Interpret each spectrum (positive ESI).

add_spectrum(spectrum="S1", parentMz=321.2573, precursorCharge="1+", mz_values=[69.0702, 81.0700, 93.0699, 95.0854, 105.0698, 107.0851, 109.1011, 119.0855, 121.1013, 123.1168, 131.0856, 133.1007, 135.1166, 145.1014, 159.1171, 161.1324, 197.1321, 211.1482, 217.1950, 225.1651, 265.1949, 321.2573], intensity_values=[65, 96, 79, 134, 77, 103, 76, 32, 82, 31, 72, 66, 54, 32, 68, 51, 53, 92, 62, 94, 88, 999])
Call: Best ion formula, uncertain: C24H33+. Estimated probability 0.56. RT = 5.2 min.
Assigned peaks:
  321.2573 = precursor
  265.1949 = C20H25+
  217.1950 = C16H25+
  211.1482 = C16H19+
  197.1321 = C15H17+
  161.1324 = C12H17+
  159.1171 = C12H15+
  145.1014 = C11H13+
  135.1166 = C10H15+
  133.1007 = C10H13+
  131.0856 = C10H11+
  123.1168 = C9H15+
  121.1013 = C9H13+
  119.0855 = C9H11+
  109.1011 = C8H13+
  107.0851 = C8H11+
  105.0698 = C8H9+
  95.0854 = C7H11+
  93.0699 = C7H9+
  81.0700 = C6H9+
  69.0702 = C5H9+

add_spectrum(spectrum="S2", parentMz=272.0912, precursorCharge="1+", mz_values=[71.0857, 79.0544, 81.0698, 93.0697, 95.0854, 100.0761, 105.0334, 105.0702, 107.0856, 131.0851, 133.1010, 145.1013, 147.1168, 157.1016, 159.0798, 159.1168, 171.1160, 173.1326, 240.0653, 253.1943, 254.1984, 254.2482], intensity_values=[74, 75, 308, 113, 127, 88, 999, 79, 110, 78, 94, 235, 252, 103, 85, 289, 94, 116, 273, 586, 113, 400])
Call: C15H14NO4+; most likely C15H13NO4 as [M+H]+. No structure assigned. RT = 5.2 min

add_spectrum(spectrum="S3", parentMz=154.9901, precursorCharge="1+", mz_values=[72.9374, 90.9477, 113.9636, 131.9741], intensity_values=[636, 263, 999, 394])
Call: Reads as inorganic or metal-containing ion. Estimated probability 0.80. RT = 5.1 min

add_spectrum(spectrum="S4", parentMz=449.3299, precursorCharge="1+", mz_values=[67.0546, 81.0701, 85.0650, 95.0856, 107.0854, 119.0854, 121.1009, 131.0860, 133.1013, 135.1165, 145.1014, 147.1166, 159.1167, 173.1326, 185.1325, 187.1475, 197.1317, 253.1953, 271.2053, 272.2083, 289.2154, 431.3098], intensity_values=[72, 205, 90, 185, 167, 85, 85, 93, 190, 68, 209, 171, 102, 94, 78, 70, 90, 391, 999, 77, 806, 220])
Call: Fragments with one fitting formula: 173.1326 C13H17+, 159.1167 C12H15+, 147.1166 C11H15+, 145.1014 C11H13+, 135.1165 C10H15+, 133.1013 C10H13+, 131.0860 C10H11+, 121.1009 C9H13+, 119.0854 C9H11+, 107.0854 C8H11+, 95.0856 C7H11+, 85.0650 C5H9O+, 81.0701 C6H9+, 67.0546 C5H7+. RT = 5.1 min

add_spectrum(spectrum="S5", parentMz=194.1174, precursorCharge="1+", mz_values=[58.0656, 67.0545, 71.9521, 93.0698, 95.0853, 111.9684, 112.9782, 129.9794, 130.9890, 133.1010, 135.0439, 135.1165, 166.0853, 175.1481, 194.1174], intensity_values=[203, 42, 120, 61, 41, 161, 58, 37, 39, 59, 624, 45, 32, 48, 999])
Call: C11H16NO2+; most likely C11H16NO2 as [M]+. No structure assigned. Estimated probability 0.77. RT = 5.3 min.
Ranked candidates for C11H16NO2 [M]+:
  (4-carboxyphenyl)methyl-trimethylazanium, C[N+](C)(C)Cc1ccc(C(=O)O)cc1: 48%
  (3-carboxyphenyl)methyl-trimethylazanium, C[N+](C)(C)Cc1cccc(C(=O)O)c1: 3%
  not listed: 49%
Assigned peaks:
  194.1174 = precursor
  166.0853 = C9H12NO2+
  135.1165 = C10H15+
  135.0439 = C8H7O2+
  133.1010 = C10H13+
  95.0853 = C7H11+
  93.0698 = C7H9+
  67.0545 = C5H7+
  58.0656 = C3H8N+

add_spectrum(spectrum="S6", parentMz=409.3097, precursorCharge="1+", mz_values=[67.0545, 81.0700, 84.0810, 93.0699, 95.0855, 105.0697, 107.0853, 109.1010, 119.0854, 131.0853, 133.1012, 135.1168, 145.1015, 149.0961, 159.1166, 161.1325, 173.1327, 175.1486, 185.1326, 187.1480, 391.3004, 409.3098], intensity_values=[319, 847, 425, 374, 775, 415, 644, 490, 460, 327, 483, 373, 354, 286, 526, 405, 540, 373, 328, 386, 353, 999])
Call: Neutral losses: H2O to 391.3004. Fragments with one fitting formula: 173.1327 C13H17+, 161.1325 C12H17+, 159.1166 C12H15+, 149.0961 C10H13O+, 145.1015 C11H13+, 135.1168 C10H15+, 133.1012 C10H13+, 131.0853 C10H11+, 119.0854 C9H11+, 109.1010 C8H13+, 107.0853 C8H11+, 105.0697 C8H9+, 95.0855 C7H11+, 93.0699 C7H9+, 84.0810 C5H10N+, 81.0700 C6H9+, 67.0545 C5H7+. RT = 5.2 min

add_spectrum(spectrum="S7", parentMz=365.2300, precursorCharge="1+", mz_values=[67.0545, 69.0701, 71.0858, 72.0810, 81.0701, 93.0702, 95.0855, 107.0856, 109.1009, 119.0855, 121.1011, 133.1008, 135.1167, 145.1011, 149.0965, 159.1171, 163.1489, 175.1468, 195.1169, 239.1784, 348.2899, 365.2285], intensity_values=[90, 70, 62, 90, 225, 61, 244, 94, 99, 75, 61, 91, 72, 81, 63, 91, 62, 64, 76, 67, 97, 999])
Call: Fragments with one fitting formula: 163.1489 C12H19+, 159.1171 C12H15+, 149.0965 C10H13O+, 145.1011 C11H13+, 135.1167 C10H15+, 133.1008 C10H13+, 121.1011 C9H13+, 119.0855 C9H11+, 109.1009 C8H13+, 107.0856 C8H11+, 95.0855 C7H11+, 93.0702 C7H9+, 81.0701 C6H9+, 72.0810 C4H10N+, 71.0858 C5H11+, 69.0701 C5H9+, 67.0545 C5H7+. RT = 5.3 min

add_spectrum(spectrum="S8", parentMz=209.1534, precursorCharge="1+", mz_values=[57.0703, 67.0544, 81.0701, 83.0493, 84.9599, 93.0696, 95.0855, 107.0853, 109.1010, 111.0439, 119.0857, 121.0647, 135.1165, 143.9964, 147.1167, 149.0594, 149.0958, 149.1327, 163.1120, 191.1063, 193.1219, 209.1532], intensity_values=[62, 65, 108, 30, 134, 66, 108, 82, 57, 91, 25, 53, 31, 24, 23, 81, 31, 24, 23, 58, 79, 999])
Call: Ion formula C13H21O2+; adduct and structure open. Estimated probability 0.99. RT = 5.1 min.
Assigned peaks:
  209.1532 = precursor
  193.1219 = C12H17O2+
  163.1120 = C11H15O+
  149.1327 = C11H17+
  149.0958 = C10H13O+
  147.1167 = C11H15+
  135.1165 = C10H15+
  121.0647 = C8H9O+
  119.0857 = C9H11+
  111.0439 = C6H7O2+
  109.1010 = C8H13+
  107.0853 = C8H11+
  95.0855 = C7H11+
  93.0696 = C7H9+
  83.0493 = C5H7O+
  81.0701 = C6H9+
  67.0544 = C5H7+
  57.0703 = C4H9+

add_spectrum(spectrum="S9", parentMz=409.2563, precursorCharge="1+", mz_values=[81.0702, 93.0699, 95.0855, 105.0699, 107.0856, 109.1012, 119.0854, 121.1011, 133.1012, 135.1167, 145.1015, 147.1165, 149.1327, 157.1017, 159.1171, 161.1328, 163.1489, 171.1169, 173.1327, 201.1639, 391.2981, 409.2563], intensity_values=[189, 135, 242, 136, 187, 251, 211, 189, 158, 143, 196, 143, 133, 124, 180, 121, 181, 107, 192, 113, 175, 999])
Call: Fragments with one fitting formula: 173.1327 C13H17+, 171.1169 C13H15+, 163.1489 C12H19+, 161.1328 C12H17+, 159.1171 C12H15+, 157.1017 C12H13+, 149.1327 C11H17+, 147.1165 C11H15+, 145.1015 C11H13+, 135.1167 C10H15+, 133.1012 C10H13+, 121.1011 C9H13+, 119.0854 C9H11+, 109.1012 C8H13+, 107.0856 C8H11+, 105.0699 C8H9+, 95.0855 C7H11+, 93.0699 C7H9+, 81.0702 C6H9+. RT = 5.3 min

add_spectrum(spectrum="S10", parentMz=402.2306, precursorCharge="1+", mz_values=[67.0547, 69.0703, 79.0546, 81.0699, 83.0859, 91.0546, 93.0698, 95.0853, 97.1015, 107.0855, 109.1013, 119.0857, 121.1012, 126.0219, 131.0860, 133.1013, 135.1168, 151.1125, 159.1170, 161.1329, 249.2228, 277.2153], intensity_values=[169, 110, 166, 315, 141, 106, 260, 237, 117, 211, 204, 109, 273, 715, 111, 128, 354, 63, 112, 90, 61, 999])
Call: Tentatively the lipid FA 18:3;O amide of taurine (C20H35NO5S, [M+H]+). Estimated probability 0.62. RT = 5.2 min.
Assigned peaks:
  277.2153 = C18H29O2+
  161.1329 = C12H17+
  159.1170 = C12H15+
  151.1125 = C10H15O+
  135.1168 = C10H15+
  133.1013 = C10H13+
  131.0860 = C10H11+
  126.0219 = C2H8NO3S+
  121.1012 = C9H13+
  119.0857 = C9H11+
  109.1013 = C8H13+
  107.0855 = C8H11+
  97.1015 = C7H13+
  95.0853 = C7H11+
  93.0698 = C7H9+
  91.0546 = C7H7+
  83.0859 = C6H11+
  81.0699 = C6H9+
  79.0546 = C6H7+
  69.0703 = C5H9+
  67.0547 = C5H7+

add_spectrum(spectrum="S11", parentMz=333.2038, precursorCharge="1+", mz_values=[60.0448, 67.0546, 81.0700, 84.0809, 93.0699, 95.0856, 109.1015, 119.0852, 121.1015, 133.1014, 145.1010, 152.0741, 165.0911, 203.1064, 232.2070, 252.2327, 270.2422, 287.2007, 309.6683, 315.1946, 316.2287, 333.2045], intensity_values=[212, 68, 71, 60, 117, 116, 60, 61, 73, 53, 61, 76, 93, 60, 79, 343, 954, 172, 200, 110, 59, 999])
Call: Best ion formula, uncertain: C18H30NaO4+. A better scan would help confirm this. RT = 5.2 min

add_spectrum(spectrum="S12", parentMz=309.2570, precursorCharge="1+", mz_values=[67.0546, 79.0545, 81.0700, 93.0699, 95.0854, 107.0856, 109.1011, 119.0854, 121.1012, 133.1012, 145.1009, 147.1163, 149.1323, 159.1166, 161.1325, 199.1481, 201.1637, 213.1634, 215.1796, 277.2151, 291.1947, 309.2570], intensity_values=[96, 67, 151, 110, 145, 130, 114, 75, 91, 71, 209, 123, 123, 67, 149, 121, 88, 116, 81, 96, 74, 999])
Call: C23H33+; most likely C23H36O2 as [M+H-2H2O]+. No structure assigned. Estimated probability 0.72. RT = 5.2 min.
Assigned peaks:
  309.2570 = precursor
  215.1796 = C16H23+
  213.1634 = C16H21+
  201.1637 = C15H21+
  199.1481 = C15H19+
  161.1325 = C12H17+
  159.1166 = C12H15+
  149.1323 = C11H17+
  147.1163 = C11H15+
  145.1009 = C11H13+
  133.1012 = C10H13+
  121.1012 = C9H13+
  119.0854 = C9H11+
  109.1011 = C8H13+
  107.0856 = C8H11+
  95.0854 = C7H11+
  93.0699 = C7H9+
  81.0700 = C6H9+
  79.0545 = C6H7+
  67.0546 = C5H7+

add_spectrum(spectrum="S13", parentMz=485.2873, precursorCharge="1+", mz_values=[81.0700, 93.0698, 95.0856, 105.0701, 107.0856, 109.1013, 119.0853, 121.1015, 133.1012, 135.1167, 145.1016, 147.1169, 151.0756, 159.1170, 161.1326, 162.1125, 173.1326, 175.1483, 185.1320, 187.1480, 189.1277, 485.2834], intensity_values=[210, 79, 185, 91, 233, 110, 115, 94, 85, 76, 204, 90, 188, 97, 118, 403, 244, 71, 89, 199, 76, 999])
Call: Fragments with one fitting formula: 173.1326 C13H17+, 162.1125 C7H16NO3+, 161.1326 C12H17+, 159.1170 C12H15+, 147.1169 C11H15+, 145.1016 C11H13+, 135.1167 C10H15+, 133.1012 C10H13+, 121.1015 C9H13+, 119.0853 C9H11+, 109.1013 C8H13+, 107.0856 C8H11+, 105.0701 C8H9+, 95.0856 C7H11+, 93.0698 C7H9+, 81.0700 C6H9+. RT = 5.2 min

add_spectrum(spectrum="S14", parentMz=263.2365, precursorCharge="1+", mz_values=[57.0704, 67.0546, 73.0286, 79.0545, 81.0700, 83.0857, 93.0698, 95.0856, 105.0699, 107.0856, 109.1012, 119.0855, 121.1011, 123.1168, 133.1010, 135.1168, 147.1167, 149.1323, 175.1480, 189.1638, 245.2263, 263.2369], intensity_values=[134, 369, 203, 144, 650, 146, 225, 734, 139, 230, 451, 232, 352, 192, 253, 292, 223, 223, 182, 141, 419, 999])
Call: Ion formula C18H31O+; adduct and structure open. Class: Fatty Acyls. Estimated probability 1.00. RT = 5.2 min.
Assigned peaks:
  263.2369 = precursor
  245.2263 = C18H29+
  189.1638 = C14H21+
  175.1480 = C13H19+
  149.1323 = C11H17+
  147.1167 = C11H15+
  135.1168 = C10H15+
  133.1010 = C10H13+
  123.1168 = C9H15+
  121.1011 = C9H13+
  119.0855 = C9H11+
  109.1012 = C8H13+
  107.0856 = C8H11+
  105.0699 = C8H9+
  95.0856 = C7H11+
  93.0698 = C7H9+
  83.0857 = C6H11+
  81.0700 = C6H9+
  79.0545 = C6H7+
  67.0546 = C5H7+
  57.0704 = C4H9+

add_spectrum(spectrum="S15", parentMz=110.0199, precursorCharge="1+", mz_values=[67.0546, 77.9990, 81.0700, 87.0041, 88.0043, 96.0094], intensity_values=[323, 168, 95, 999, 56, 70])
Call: Unknown. RT = 5.1 min

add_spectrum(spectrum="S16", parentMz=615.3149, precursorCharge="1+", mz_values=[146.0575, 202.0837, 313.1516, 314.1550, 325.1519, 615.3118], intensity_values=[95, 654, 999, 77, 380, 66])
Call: Likely Urobilinogen, CCC1=C(C)C(Cc2[nH]c(Cc3[nH]c(CC4NC(=O)C(C)=C4CC)c(C)c3CCC(=O)O)c(CCC(=O)O)c2C)NC1=O (C33H44N4O6, [M+Na]+). Class: Tetrapyrroles and derivatives. Estimated probability 0.74. RT = 5.1 min.
Ranked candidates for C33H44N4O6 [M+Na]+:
  Urobilinogen, CCC1=C(C)C(Cc2[nH]c(Cc3[nH]c(CC4NC(=O)C(C)=C4CC)c(C)c3CCC(=O)O)c(CCC(=O)O)c2C)NC1=O: 74%
  CCC1=C(C)C(Cc2[nH]c(Cc3[nH]c(CC4NC(=O)C(CC)=C4C)c(C)c3CCC(=O)O)c(CCC(=O)O)c2C)NC1=O: 8%
  not listed: 18%
Assigned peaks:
  615.3118 = precursor
  202.0837 = C10H13NNaO2+
  146.0575 = C7H9NNaO+

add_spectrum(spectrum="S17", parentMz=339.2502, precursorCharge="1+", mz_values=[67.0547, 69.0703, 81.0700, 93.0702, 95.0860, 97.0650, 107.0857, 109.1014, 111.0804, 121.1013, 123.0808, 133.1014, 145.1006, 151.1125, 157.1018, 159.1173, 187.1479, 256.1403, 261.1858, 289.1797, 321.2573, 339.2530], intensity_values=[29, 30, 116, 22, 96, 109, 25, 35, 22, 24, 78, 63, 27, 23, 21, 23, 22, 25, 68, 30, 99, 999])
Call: Best ion formula, uncertain: C20H35O4+. Estimated probability 0.61. RT = 5.2 min.
Assigned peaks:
  339.2530 = precursor
  261.1858 = C17H25O2+
  159.1173 = C12H15+
  157.1018 = C12H13+
  151.1125 = C10H15O+
  145.1006 = C11H13+
  133.1014 = C10H13+
  123.0808 = C8H11O+
  121.1013 = C9H13+
  111.0804 = C7H11O+
  109.1014 = C8H13+
  107.0857 = C8H11+
  97.0650 = C6H9O+
  95.0860 = C7H11+
  93.0702 = C7H9+
  81.0700 = C6H9+
  69.0703 = C5H9+
  67.0547 = C5H7+

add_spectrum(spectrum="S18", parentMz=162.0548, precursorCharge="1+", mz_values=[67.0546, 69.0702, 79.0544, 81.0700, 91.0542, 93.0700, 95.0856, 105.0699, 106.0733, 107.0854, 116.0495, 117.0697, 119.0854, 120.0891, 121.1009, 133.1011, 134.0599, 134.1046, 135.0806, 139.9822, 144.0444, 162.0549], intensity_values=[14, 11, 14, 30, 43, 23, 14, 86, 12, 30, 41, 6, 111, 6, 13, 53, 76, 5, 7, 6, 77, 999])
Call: C9H8NO2+; most likely C9H7NO2 as [M+H]+. No structure assigned. RT = 5.2 min

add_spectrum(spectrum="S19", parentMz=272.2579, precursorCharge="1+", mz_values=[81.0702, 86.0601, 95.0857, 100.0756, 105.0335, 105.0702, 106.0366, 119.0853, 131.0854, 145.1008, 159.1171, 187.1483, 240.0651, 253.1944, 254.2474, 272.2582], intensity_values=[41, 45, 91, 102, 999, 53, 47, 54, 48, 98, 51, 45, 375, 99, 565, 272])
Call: C16H34NO2+; most likely C16H33NO2 as [M+H]+. No structure assigned. RT = 5.2 min

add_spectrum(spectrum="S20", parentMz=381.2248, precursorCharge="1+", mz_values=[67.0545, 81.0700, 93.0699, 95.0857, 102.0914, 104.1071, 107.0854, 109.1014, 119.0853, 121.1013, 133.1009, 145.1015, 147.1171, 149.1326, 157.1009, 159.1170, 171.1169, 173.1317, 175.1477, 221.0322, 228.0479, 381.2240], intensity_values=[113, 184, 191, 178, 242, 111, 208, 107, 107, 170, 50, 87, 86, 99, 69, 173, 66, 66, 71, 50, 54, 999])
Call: Best ion formula, uncertain: C19H34NaO6+. Another ion of the same compound would help confirm this. Estimated probability 0.72. RT = 5.3 min.
Assigned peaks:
  381.2240 = precursor
  175.1477 = C13H19+
  173.1317 = C13H17+
  171.1169 = C13H15+
  159.1170 = C12H15+
  157.1009 = C12H13+
  149.1326 = C11H17+
  147.1171 = C11H15+
  145.1015 = C11H13+
  133.1009 = C10H13+
  121.1013 = C9H13+
  119.0853 = C9H11+
  109.1014 = C8H13+
  107.0854 = C8H11+
  95.0857 = C7H11+
  93.0699 = C7H9+
  81.0700 = C6H9+
  67.0545 = C5H7+

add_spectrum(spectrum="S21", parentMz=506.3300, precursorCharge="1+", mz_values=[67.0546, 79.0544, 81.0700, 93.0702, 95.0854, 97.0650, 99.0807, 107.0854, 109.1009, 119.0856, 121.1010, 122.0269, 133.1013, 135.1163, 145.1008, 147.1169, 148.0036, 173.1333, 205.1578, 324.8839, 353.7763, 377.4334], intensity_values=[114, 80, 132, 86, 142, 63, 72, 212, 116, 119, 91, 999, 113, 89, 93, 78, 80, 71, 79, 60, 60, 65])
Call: Candidate ion formulas, none certain: C29H48NO4S+ (96% of fragment height). Assuming C29H48NO4S+: fragment formulas: 205.1578 C14H21O+, 173.1333 C13H17+, 147.1169 C11H15+, 145.1008 C11H13+, 135.1163 C10H15+, 133.1013 C10H13+, 122.0269 C3H8NO2S+, 121.1010 C9H13+, 119.0856 C9H11+, 109.1009 C8H13+, 107.0854 C8H11+, 99.0807 C6H11O+, 97.0650 C6H9O+, 95.0854 C7H11+, 93.0702 C7H9+, 81.0700 C6H9+, 79.0544 C6H7+, 67.0546 C5H7+. RT = 5.2 min

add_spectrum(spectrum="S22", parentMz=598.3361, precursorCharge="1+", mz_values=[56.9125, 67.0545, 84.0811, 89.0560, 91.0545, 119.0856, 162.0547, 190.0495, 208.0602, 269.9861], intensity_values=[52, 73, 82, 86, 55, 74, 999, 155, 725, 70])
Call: Candidate ion formulas, none certain: C34H48NO8+ (81% of fragment height); C27H53NO11P+ (87% of fragment height). Assuming C34H48NO8+: fragments: 208.0602 C10H10NO4+, 190.0495 C10H8NO3+, 162.0547 C9H8NO2+, 119.0856 C9H11+, 91.0545 C7H7+, 84.0811 C5H10N+, 67.0545 C5H7+. RT = 5.2 min

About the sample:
Source: Mus musculus
MS platform: Q Exactive
Study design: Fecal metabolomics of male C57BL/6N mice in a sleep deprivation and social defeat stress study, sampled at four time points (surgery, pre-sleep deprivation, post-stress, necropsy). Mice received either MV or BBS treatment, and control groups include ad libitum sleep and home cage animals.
Sample metadata: extract: methanol-water (1:1); material: stool; time: post stress; latitude and longitude as deposited: 42.06 N, 87.67 W; method: C18 reverse phase, positive mode, Q Exactive; strain: C57BL/6N; treatment: MV; sleep: sleep deprivation
Dataset: ONR Primary - Stool
Tags: sleep, GNPS, ONR, Stool, Metabolomics
